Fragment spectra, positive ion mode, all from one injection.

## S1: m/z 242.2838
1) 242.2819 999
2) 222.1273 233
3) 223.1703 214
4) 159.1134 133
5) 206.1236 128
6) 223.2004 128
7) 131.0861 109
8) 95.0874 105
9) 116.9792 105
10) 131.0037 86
Tentative composition C16H36N+. It comes off at 543 s.

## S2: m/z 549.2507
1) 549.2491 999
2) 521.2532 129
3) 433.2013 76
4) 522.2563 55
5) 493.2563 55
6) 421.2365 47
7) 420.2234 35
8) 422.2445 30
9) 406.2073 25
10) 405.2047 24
Precursor loses CO to 521.2532. No formula scored well. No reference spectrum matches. It comes off at 546 s.

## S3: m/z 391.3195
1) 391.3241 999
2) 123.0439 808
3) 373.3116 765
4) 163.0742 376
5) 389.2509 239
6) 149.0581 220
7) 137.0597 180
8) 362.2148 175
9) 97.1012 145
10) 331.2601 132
Small ions: 123.0439 C7H7O2+, 97.1012 C7H13+. No formula scored well. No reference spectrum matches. It comes off at 541 s.

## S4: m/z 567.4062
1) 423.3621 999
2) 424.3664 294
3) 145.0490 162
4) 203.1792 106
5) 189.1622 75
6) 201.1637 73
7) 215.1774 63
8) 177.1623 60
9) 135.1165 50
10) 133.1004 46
Tentative composition C36H55O5+. It comes off at 539 s.
Candidates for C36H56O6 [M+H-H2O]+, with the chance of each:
- CC1=C(O)C(=O)CC(OC2CC(C)(C)CC3C4=CCC5C6(C)CCC(O)C(C)(CO)C6CCC5(C)C4(C)CCC23C)O1 14%
- something else 86%
Peaks:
- 423.3621 C30H47O+
- 215.1774 C16H23+
- 203.1792 C15H23+
- 201.1637 C15H21+
- 189.1622 C14H21+
- 177.1623 C13H21+
- 145.0490 C6H9O4+
- 135.1165 C10H15+
- 133.1004 C10H13+

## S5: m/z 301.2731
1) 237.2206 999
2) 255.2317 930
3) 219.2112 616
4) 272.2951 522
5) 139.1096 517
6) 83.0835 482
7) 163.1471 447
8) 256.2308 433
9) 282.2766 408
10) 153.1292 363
Composition C18H37O3+; not identified further. It comes off at 538 s.

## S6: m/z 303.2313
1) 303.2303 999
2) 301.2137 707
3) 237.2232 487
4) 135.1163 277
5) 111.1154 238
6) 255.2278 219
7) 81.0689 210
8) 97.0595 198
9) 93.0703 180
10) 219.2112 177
Composition C20H31O2+; not identified further. It comes off at 537 s.

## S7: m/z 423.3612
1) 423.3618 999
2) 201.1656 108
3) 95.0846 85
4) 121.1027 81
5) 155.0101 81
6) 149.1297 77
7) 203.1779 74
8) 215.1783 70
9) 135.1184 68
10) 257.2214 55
Composition C30H47O+; not identified further. It comes off at 542 s.

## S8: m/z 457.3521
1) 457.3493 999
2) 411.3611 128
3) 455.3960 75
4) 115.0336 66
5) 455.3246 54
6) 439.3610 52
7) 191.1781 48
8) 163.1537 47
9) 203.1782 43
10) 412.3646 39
Small ions: 163.1537 C6H19N4O+. No formula scored well. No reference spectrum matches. It comes off at 546 s.

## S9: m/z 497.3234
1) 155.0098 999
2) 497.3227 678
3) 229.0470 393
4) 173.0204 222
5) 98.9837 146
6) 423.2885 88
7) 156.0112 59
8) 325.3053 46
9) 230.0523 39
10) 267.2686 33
Probably LPG O-18:1, C24H49O8P, as [M+H]+. It comes off at 545 s.
Peaks:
- 497.3227 C24H50O8P+ (precursor)
- 173.0204 C3H10O6P+
- 155.0098 C3H8O5P+
- 98.9837 H4O4P+

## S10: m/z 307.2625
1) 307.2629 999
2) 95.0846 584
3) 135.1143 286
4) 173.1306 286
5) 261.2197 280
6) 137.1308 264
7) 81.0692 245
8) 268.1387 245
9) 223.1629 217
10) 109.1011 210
Tentatively the lipid FA 18:3 ethyl ester (C20H34O2, [M+H]+). Some main peaks are unassigned, so the spectrum may be mixed. It comes off at 547 s.

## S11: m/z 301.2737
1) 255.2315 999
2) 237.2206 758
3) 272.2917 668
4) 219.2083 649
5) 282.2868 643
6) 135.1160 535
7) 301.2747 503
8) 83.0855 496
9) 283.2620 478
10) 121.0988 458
Composition C18H37O3+; not identified further. It comes off at 540 s.

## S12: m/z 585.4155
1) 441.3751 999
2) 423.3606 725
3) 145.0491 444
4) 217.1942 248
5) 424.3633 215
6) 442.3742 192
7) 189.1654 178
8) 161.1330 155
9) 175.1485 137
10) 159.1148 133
Precursor loses C6H10O5 to 423.3606. No formula scored well. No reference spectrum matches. It comes off at 544 s.

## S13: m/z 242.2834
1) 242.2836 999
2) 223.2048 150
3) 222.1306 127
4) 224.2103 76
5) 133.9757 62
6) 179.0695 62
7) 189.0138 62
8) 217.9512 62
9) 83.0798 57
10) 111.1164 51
Tentative composition C16H36N+. It comes off at 542 s.

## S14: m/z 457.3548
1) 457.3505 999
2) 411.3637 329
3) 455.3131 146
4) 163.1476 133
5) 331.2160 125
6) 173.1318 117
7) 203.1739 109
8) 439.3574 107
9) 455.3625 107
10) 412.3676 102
Small ions: 173.1318 C13H17+, 163.1476 C12H19+. No formula scored well. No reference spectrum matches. It comes off at 547 s.

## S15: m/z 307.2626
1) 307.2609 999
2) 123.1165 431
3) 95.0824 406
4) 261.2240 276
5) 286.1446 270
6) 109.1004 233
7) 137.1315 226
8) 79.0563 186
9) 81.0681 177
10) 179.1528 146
Composition C20H35O2+; not identified further. It comes off at 546 s.

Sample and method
Species: Mus musculus
Acquired on: Bruker impact HD (Q-TOF)
Preparation in this study: Tissue and biofluid extracts analysed by LC-MS/MS on a Bruker impact HD Q-TOF.
Treatment: saline (vehicle control)
Time: embryonic day 17.5
Material: feces
Dataset: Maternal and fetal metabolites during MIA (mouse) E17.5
Keywords: Microbiome, pregnancy, fetomaternal
Repository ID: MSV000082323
